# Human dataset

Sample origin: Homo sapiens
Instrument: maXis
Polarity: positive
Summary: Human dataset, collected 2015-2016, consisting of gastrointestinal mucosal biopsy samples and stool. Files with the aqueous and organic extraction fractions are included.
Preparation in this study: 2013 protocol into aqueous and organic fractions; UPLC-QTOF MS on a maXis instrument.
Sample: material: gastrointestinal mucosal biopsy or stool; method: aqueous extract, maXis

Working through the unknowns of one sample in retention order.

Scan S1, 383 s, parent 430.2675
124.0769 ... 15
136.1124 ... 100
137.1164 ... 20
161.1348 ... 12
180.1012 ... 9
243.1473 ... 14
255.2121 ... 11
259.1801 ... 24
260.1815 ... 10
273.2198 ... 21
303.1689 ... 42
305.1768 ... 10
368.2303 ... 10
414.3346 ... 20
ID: Fragments with one fitting formula: 136.1124 C9H14N+. No formula scored well. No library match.

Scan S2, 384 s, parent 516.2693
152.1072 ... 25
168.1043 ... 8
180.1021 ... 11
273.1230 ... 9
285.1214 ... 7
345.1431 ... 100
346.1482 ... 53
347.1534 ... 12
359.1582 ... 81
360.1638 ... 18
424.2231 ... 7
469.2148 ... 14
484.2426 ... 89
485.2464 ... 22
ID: Mass differences fit CH4O to 484.2426. Fragments with one fitting formula: 152.1072 C9H14NO+. No formula scored well. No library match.

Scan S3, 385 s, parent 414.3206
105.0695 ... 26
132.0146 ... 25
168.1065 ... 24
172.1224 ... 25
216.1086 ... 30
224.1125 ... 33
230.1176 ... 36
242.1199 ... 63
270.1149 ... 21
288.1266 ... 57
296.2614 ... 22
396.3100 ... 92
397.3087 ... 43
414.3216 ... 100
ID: Best ion formula, uncertain: C23H44NO5+. Some main peaks are unassigned, so the spectrum may be mixed.

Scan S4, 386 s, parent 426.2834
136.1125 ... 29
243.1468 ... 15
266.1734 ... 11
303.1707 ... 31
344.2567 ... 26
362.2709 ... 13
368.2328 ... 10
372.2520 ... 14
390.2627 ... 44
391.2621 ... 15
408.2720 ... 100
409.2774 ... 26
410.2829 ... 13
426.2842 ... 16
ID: Likely formula C23H39NO6 ([M+H]+, ion C23H40NO6+).
Fragment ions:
- 136.1125 = C9H14N+
- 266.1734 = C15H24NO3+
- 344.2567 = C22H34NO2+ (loss of CH6O4)
- 362.2709 = C22H36NO3+ (loss of CH2O2 + H2O)
- 372.2520 = C23H34NO3+ (loss of 3 H2O)
- 390.2627 = C23H36NO4+ (loss of 2 H2O)
- 408.2720 = C23H38NO5+ (loss of H2O)
- 426.2842 = precursor
Structure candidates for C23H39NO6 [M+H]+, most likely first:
- 32% Prostaglandin E2 serinol amide, CCCCCC(O)C=CC1C(O)CC(=O)C1CC=CCCCC(=O)NC(CO)CO
- 8% PGD2-dihydroxypropanylamine, CCCCCC(O)C=CC1C(=O)CC(O)C1CC=CCCCC(=O)NC(CO)CO
- 60% something else

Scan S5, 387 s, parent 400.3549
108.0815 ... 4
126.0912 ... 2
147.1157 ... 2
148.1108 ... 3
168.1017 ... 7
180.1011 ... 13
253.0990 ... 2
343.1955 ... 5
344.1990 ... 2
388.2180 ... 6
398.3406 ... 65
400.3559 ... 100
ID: Fragments with one fitting formula: 108.0815 C7H10N+. Candidate ion formulas, none certain: C27H46NO+ (score 0.35, explains 38%). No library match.

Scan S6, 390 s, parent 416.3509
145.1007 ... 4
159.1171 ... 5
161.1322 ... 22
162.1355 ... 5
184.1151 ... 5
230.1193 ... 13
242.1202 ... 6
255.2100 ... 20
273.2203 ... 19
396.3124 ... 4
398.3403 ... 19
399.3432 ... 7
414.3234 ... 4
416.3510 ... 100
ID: Tentatively Tomatidine, CC1CCC2(NC1)OC1CC3C4CCC5CC(O)CCC5(C)C4CCC3(C)C1C2C (C27H45NO2, [M+H]+).
Fragment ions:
- 145.1007 = C11H13+
- 159.1171 = C12H15+
- 161.1322 = C12H17+
- 255.2100 = C19H27+
- 273.2203 = C19H29O+
- 398.3403 = C27H44NO+ (loss of H2O)
- 416.3510 = precursor
Structure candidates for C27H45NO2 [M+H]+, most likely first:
- 66% Tomatidine, CC1CCC2(NC1)OC1CC3C4CCC5CC(O)CCC5(C)C4CCC3(C)C1C2C
- 4% CC1=C(CCC(C)CN)OC2CC3C4CCC5CC(O)CCC5(C)C4CCC3(C)C12
- 3% COC1CCC2C(CCC3C2CCC2(C)C3CC3OC4(CCC(C)CN4)C(C)C32)C1
- 27% something else

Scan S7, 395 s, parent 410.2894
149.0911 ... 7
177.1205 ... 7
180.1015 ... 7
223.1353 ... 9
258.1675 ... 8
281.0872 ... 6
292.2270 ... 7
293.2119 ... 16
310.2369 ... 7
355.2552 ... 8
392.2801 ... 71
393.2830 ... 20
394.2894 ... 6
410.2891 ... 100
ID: Best ion formula, uncertain: C23H40NO5+.
Fragment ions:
- 180.1015 = C10H14NO2+
- 223.1353 = C16H17N+•
- 292.2270 = C18H30NO2+
- 293.2119 = C18H29O3+
- 310.2369 = C18H32NO3+
- 392.2801 = C23H38NO4+ (loss of H2O)
- 410.2891 = precursor

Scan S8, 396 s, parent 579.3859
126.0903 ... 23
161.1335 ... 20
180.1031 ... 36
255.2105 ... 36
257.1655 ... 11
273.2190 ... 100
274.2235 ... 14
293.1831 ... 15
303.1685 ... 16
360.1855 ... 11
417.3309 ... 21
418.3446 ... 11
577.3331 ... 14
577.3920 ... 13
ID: No formula scored well. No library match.

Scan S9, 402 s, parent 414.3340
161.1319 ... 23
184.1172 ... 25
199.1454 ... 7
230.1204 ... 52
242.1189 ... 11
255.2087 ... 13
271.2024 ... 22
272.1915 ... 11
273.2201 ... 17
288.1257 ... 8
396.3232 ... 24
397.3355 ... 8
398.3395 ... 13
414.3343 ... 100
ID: Best ion formula, uncertain: C27H44NO2+. A better scan would help confirm this.

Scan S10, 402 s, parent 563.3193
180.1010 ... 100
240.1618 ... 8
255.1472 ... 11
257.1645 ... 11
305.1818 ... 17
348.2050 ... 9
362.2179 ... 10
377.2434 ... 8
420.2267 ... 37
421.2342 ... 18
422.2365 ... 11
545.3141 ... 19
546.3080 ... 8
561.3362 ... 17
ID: Likely formula C32H42N4O5 ([M+H]+, ion C32H43N4O5+).
Fragment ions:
- 180.1010 = C10H14NO2+
- 255.1472 = C13H21NO4+•
- 257.1645 = C16H21N2O+
- 305.1818 = C12H25N4O5+
- 348.2050 = C22H26N3O+
- 362.2179 = C20H30N2O4+•
- 377.2434 = C21H33N2O4+
- 420.2267 = C25H30N3O3+
- 421.2342 = C25H31N3O3+•
- 422.2365 = C29H30N2O+•
- 545.3141 = C32H41N4O4+ (loss of H2O)

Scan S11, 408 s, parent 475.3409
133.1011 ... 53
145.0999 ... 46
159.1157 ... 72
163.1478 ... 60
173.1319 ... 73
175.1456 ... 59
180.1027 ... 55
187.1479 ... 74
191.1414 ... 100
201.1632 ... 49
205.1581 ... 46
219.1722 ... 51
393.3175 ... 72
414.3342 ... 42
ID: Ion formula C29H47O5+; adduct and structure open.

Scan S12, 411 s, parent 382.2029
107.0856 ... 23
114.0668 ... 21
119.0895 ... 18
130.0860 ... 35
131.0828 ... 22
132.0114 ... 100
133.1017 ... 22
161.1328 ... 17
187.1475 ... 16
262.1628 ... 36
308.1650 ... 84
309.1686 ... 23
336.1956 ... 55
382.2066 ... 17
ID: Best ion formula, uncertain: C20H32NO4S+. A better scan would help confirm this.
Fragment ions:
- 107.0856 = C8H11+
- 119.0895 = C6H15S+
- 130.0860 = C6H12NO2+
- 132.0114 = C4H6NO2S+
- 133.1017 = C10H13+
- 161.1328 = C12H17+
- 187.1475 = C14H19+
- 262.1628 = C16H24NS+
- 382.2066 = precursor
Structure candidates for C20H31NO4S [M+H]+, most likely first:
- 18% C=C1CCCC2(C)CC3OC(=O)C(CNC4(C)CCS(=O)(=O)C4)C3CC12
- 82% something else

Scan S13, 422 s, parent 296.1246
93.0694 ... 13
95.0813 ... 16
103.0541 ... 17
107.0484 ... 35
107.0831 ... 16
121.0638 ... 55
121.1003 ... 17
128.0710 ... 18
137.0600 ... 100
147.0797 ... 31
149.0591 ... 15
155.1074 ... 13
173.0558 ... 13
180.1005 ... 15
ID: Likely Piperlonguminine, CC(C)CNC(=O)C=CC=Cc1ccc2c(c1)OCO2 or a close isomer (C16H19NO3, [M+Na]+). This ion alone may not settle the call.
Fragment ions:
- 93.0694 = C7H9+
- 103.0541 = C8H7+
- 107.0484 = C7H7O+
- 121.0638 = C8H9O+
- 121.1003 = C9H13+
- 128.0710 = C6H10NO2+
- 137.0600 = C8H9O2+
- 147.0797 = C10H11O+
- 149.0591 = C9H9O2+
- 155.1074 = C9H15O2+

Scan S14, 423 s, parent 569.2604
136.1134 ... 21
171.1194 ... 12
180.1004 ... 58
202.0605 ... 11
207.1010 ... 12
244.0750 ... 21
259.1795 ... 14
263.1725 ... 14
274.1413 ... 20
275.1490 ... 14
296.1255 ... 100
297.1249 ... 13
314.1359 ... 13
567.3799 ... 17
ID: Likely Piperlonguminine, CC(C)CNC(=O)C=CC=Cc1ccc2c(c1)OCO2 or a close isomer (C16H19NO3, [2M+Na]+). This ion alone may not settle the call.
Fragment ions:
- 180.1004 = C8H15NNaO2+
- 202.0605 = C10H11NaO3+•
- 207.1010 = C12H15O3+
- 244.0750 = C17H10NO+
- 263.1725 = C13H24N2NaO2+
- 274.1413 = C14H21NNaO3+
- 275.1490 = C13H23O6+
- 296.1255 = C16H19NNaO3+
- 314.1359 = C16H21NNaO4+

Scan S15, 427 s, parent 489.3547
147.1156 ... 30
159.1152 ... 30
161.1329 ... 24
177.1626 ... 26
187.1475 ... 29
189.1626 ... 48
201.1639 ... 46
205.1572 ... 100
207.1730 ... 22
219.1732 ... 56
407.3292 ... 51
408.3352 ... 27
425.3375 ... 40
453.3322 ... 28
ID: Ion formula C30H49O5+; adduct and structure open.
Fragment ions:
- 161.1329 = C12H17+
- 187.1475 = C14H19+
- 189.1626 = C14H21+
- 201.1639 = C15H21+
- 207.1730 = C14H23O+
- 219.1732 = C15H23O+
- 407.3292 = C29H43O+ (loss of CH6O4)

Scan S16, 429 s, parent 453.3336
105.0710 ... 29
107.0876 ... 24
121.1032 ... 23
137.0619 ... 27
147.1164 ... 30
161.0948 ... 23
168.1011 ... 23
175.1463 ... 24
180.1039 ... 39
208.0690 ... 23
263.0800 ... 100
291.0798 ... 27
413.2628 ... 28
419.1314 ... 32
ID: Best ion formula, uncertain: C30H45O3+. Some main peaks are unassigned, so the spectrum may be mixed.

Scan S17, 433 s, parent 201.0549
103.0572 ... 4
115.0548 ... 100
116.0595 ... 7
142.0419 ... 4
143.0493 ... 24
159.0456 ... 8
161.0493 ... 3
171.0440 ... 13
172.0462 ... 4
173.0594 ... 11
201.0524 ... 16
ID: Ion formula C12H9O3+; adduct and structure open. A better scan would help confirm this.
Fragment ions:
- 115.0548 = C9H7+ (loss of C3H2O3)
- 143.0493 = C10H7O+ (loss of C2H2O2)
- 171.0440 = C11H7O2+ (loss of CH2O)
- 173.0594 = C11H9O2+ (loss of CO)
- 201.0524 = precursor
Structure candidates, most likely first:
- 30% Piperic Acid, O=C(O)C=CC=Cc1ccc2c(c1)OCO2 as [M+H-H2O]+
- 5% 2-(oxiran-2-yl)naphthalene-1,4-dione, O=C1C=C(C2CO2)C(=O)c2ccccc21 as [M+H]+
- 65% something else

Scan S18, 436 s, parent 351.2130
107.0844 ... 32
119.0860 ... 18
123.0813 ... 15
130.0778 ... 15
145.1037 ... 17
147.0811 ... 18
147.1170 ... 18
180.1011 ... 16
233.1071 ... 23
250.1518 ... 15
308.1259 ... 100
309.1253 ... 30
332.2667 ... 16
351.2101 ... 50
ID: Fragments with one fitting formula: 147.1170 C11H15+, 123.0813 C8H11O+, 119.0860 C9H11+. No formula scored well. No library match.

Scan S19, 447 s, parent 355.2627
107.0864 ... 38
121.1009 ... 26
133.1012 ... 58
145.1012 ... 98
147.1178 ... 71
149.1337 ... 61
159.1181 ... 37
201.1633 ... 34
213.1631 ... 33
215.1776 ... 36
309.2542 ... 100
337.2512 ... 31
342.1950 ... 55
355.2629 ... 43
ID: Ion formula C24H35O2+; adduct and structure open. A better scan would help confirm this.

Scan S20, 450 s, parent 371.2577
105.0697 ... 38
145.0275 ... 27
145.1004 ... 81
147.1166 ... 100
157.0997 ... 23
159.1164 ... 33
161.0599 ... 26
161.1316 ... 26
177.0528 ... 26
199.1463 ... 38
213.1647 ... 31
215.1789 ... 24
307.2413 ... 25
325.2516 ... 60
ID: Best ion formula, uncertain: C24H35O3+. A better scan would help confirm this.
Fragment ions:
- 105.0697 = C8H9+
- 145.0275 = C9H5O2+
- 145.1004 = C11H13+
- 147.1166 = C11H15+
- 159.1164 = C12H15+
- 161.0599 = C10H9O2+
- 161.1316 = C12H17+
- 213.1647 = C16H21+
- 215.1789 = C16H23+
- 307.2413 = C23H31+ (loss of CH2O2 + H2O)
- 325.2516 = C23H33O+ (loss of CH2O2)

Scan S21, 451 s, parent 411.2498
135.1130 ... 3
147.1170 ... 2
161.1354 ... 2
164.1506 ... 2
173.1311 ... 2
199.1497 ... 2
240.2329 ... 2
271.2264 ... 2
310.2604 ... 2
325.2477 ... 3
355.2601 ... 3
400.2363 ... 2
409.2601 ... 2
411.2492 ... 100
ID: Best ion formula, uncertain: C24H36NaO4+.

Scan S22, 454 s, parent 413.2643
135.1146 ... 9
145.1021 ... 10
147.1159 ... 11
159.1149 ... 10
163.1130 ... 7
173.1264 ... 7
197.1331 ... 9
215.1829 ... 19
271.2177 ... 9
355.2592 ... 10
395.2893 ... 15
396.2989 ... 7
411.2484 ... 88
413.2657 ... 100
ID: Ion formula C24H38NaO4+; adduct and structure open.

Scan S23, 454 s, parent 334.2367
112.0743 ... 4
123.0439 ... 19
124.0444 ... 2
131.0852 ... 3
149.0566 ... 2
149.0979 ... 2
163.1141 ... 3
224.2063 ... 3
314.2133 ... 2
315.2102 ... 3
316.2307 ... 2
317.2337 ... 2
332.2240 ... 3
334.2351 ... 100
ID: Fragments with one fitting formula: 131.0852 C10H11+. Candidate ion formulas, none certain: C20H32NO3+ (score 0.11, explains 27%). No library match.

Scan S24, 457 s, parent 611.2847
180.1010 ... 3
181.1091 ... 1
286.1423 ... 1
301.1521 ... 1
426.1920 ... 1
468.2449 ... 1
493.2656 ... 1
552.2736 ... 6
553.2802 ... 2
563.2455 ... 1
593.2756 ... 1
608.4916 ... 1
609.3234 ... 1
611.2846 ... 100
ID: Best ion formula, uncertain: C35H39N4O6+.

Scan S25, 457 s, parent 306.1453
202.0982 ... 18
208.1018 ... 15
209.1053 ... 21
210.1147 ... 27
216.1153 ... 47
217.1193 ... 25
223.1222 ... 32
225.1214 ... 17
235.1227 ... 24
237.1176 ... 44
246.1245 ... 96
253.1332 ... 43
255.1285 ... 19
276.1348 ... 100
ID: Mass differences fit CH2O to 276.1348, C2H4O2 to 246.1245. Candidate ion formulas, none certain: C13H25NO5P+ (score 0.26, explains 42%). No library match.

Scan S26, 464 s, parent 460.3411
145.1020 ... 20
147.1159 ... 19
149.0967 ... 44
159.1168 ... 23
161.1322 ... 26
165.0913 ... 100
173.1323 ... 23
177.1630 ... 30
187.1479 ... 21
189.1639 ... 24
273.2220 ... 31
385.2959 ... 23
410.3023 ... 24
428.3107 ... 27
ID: Best ion formula, uncertain: C28H46NO4+.
Fragment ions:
- 145.1020 = C11H13+
- 147.1159 = C11H15+
- 149.0967 = C10H13O+
- 159.1168 = C12H15+
- 161.1322 = C12H17+
- 165.0913 = C10H13O2+
- 173.1323 = C13H17+
- 177.1630 = C13H21+
- 187.1479 = C14H19+
- 189.1639 = C14H21+
- 273.2220 = C19H29O+
- 385.2959 = C25H39NO2+•

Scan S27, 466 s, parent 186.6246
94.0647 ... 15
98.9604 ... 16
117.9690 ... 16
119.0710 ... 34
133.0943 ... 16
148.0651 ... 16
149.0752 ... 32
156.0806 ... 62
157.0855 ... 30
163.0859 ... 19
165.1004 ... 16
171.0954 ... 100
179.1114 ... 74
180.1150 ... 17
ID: No formula scored well. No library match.

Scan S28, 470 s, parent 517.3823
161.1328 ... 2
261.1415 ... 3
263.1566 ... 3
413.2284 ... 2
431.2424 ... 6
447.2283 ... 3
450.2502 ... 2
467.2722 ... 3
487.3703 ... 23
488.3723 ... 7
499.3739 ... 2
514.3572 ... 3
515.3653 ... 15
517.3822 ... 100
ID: Fragments with one fitting formula: 161.1328 C12H17+. No formula scored well. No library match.

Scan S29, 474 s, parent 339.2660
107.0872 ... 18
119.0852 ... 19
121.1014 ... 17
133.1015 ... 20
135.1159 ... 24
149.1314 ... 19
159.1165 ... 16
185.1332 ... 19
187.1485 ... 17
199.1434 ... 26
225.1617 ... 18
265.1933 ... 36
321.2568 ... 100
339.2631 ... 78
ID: Mass differences fit H2O to 321.2568. Fragments with one fitting formula: 159.1165 C12H15+, 135.1159 C10H15+, 133.1015 C10H13+, 121.1014 C9H13+, 119.0852 C9H11+. No formula scored well. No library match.
